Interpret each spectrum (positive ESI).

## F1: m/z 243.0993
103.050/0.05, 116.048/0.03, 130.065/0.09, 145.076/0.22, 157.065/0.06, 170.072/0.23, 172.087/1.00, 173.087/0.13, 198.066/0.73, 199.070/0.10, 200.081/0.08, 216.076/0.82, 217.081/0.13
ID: C11H11N6O+; most likely C11H10N6O as [M+H]+. No structure assigned. Confidence 0.71. Observed at 105 s.
Peak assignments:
- 145.076 C9H9N2+ (loss of C2H2N4O)
- 170.072 C10H8N3+ (loss of CH3N3O)
- 172.087 C10H10N3+ (loss of CHN3O)

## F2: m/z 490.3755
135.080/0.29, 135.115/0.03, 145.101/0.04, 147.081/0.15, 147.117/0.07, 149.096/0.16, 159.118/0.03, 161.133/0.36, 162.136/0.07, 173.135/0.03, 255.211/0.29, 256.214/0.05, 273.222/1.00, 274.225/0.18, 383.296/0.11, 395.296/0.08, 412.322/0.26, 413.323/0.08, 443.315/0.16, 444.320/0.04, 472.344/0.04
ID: Ion formula probably C26H52NO7+. The call may need more than this one scan. Confidence 0.55. Observed at 173 s.
Peak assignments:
- 135.080 C9H11O+
- 145.101 C11H13+
- 147.081 C10H11O+
- 147.117 C11H15+
- 149.096 C10H13O+
- 161.133 C12H17+
- 255.211 C19H27+
- 395.296 C20H43O7+ (loss of C6H9N)

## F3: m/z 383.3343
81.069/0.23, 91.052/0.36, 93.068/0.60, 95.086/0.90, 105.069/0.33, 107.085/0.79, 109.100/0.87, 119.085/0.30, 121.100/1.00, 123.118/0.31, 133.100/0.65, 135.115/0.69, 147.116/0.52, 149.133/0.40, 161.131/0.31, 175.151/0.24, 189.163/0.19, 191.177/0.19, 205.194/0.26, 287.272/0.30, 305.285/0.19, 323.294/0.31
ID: Ion formula probably C27H43O+. Confidence 0.67. Observed at 534 s.
Peak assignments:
- 81.069 C6H9+
- 93.068 C7H9+
- 95.086 C7H11+
- 105.069 C8H9+
- 107.085 C8H11+
- 109.100 C8H13+
- 119.085 C9H11+
- 121.100 C9H13+
- 123.118 C9H15+
- 133.100 C10H13+
- 135.115 C10H15+
- 147.116 C11H15+
- 149.133 C11H17+
- 161.131 C12H17+
- 189.163 C14H21+
- 191.177 C14H23+
- 205.194 C15H25+
- 287.272 C21H35+ (loss of C6H8O)
- 305.285 C21H37O+ (loss of C6H6)

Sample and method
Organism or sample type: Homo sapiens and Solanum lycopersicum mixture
Mass spectrometer: maXis
Study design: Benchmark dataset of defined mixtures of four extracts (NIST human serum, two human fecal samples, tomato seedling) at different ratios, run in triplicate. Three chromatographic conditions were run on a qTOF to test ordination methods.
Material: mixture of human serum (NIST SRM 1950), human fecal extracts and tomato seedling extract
Extract: 70/30 methanol/water, SPE Oasis HLB
Serum percent: 0
Study: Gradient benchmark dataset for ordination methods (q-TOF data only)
